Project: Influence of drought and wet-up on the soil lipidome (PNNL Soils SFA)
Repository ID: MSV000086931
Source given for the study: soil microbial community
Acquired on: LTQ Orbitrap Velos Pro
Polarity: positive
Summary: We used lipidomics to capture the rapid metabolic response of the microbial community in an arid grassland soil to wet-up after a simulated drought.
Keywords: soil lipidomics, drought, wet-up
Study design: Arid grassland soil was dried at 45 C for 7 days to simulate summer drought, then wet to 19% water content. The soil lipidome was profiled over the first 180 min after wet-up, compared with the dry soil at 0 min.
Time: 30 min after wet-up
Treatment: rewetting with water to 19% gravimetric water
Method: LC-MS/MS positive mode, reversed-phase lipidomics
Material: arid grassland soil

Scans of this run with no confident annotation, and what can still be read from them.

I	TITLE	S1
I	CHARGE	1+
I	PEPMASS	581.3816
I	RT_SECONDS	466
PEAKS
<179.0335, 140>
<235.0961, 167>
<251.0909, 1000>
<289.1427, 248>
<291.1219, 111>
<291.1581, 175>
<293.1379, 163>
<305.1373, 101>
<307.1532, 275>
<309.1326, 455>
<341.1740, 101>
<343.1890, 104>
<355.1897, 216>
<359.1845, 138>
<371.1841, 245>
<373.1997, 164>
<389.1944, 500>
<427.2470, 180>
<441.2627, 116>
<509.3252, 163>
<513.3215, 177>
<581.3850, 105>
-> Best ion formula, uncertain: C36H53O6+.
Annotated peaks: m/z 581.3850 C36H53O6+ (precursor); m/z 509.3252 C32H45O5+ (loss of C4H8O); m/z 441.2627 C27H37O5+; m/z 427.2470 C26H35O5+; m/z 389.1944 C22H29O6+; m/z 373.1997 C22H29O5+; m/z 371.1841 C22H27O5+; m/z 359.1845 C21H27O5+; m/z 355.1897 C22H27O4+; m/z 343.1890 C21H27O4+; m/z 341.1740 C21H25O4+; m/z 309.1326 C16H21O6+; m/z 307.1532 C17H23O5+; m/z 305.1373 C17H21O5+; m/z 293.1379 C16H21O5+; m/z 291.1581 C17H23O4+; m/z 291.1219 C16H19O5+; m/z 289.1427 C17H21O4+; m/z 251.0909 C13H15O5+; m/z 235.0961 C13H15O4+; m/z 179.0335 C9H7O4+

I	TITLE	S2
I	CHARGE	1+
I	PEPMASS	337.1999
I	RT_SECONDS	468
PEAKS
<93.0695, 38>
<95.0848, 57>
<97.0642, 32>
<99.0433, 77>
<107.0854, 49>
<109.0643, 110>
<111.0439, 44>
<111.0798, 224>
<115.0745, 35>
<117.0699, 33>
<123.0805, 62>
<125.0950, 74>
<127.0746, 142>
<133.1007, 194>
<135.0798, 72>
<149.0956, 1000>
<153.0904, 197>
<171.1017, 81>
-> Ranked ion formulas (unconfirmed): C19H29O5+ 0.83. Under C19H29O5+: peaks explained: 171.1017 C9H15O3+, 153.0904 C9H13O2+, 149.0956 C10H13O+, 135.0798 C9H11O+, 133.1007 C10H13+, 127.0746 C7H11O2+, 125.0950 C8H13O+, 123.0805 C8H11O+, 111.0798 C7H11O+, 111.0439 C6H7O2+, 109.0643 C7H9O+, 107.0854 C8H11+, 99.0433 C5H7O2+, 95.0848 C7H11+. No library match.

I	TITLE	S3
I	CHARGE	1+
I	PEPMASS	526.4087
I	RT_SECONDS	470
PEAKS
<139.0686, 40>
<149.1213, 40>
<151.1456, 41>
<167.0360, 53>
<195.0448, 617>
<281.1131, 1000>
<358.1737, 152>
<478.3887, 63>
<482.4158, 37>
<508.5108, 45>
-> Composition C30H56NO6+; not identified further. This scan alone may not settle the call.
